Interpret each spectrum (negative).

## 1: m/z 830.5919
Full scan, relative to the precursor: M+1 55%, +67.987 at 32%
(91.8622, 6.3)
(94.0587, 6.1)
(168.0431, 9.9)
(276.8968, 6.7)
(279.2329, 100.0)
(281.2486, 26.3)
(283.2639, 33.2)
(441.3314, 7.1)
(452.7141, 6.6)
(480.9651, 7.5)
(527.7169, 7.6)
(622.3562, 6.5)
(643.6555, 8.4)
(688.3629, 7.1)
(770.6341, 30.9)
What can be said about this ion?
Likely the lipid PC 36:2 (C44H84NO8P, [M+HCOO]-). A better scan would help confirm this. Confidence 0.75. Elutes at 13.8 min. CE 30.
Assigned peaks: 168.0431: C4H11NO4P- | 279.2329: C18H31O2- | 281.2486: C18H33O2- | 283.2639: C18H35O2-

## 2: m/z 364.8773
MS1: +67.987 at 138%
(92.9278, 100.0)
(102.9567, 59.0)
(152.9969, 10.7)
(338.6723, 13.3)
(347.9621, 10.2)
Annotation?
Reads as inorganic or metal-containing ion. Confidence 0.65. Elutes at 13.8 min. CE 30.

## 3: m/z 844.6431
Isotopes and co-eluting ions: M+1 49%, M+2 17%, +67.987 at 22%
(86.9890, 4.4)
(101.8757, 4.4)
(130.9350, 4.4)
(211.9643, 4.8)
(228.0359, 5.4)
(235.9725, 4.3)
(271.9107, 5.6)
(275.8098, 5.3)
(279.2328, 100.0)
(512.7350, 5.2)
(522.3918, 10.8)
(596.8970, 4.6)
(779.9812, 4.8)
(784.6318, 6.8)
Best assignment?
A weak lead: PC O-38:2, C46H90NO7P, [M+HCOO]-. Confidence 0.68. Elutes at 13.8 min. CE 30.
Assigned peaks: 279.2328: C18H31O2- | 522.3918: C27H57NO6P-

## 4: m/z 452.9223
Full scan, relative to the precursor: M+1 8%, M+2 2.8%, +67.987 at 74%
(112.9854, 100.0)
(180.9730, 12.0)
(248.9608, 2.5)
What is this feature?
Likely salt cluster ion: C7H7O14Na6-. Confidence 0.96. Elutes at 13.8 min. CE 30.

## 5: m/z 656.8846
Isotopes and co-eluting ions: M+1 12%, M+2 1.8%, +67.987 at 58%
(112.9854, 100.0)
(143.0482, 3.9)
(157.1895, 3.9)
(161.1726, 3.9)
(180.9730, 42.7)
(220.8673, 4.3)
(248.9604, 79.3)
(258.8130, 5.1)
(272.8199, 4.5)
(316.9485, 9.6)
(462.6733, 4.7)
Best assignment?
Reads as inorganic or metal-containing ion. Confidence 0.80. Elutes at 13.8 min. CE 30.

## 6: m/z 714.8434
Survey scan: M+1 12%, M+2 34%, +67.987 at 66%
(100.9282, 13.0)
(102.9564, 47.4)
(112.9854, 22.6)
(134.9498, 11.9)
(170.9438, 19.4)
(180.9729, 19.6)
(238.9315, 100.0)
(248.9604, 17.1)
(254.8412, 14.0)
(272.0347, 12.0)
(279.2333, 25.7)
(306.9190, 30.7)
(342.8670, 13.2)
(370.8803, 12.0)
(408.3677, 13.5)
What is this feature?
Likely salt cluster ion: C10H10O20ClNa10-. Confidence 0.77. Elutes at 13.8 min. CE 30.

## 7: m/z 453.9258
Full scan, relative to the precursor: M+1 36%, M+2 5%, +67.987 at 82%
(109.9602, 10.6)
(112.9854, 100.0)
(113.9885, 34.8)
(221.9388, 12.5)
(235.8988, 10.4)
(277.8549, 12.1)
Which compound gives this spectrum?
Reads as inorganic or metal-containing ion. A better scan would help confirm this. Confidence 0.78. Elutes at 13.8 min. CE 30.

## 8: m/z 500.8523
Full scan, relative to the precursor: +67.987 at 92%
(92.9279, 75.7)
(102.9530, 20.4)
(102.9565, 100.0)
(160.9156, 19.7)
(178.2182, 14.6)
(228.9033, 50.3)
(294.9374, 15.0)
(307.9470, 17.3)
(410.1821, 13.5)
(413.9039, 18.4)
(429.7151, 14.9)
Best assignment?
Reads as inorganic or metal-containing ion. Confidence 0.65. Elutes at 13.8 min. CE 30.

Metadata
Organism: Helicoverpa armigera
Instrument: Thermo Fusion Tribrid Orbitrap
Run details: material: whole larvae; medium: artificial diet; method: negative mode; time: early response (0.5-6 h); treatment: artificial diet with rCanPI-7 protease inhibitor; chromatography: Reversed phase; ACQUITY UPLC HSS T3 (100 x 2.1mm,1.8um)
Study: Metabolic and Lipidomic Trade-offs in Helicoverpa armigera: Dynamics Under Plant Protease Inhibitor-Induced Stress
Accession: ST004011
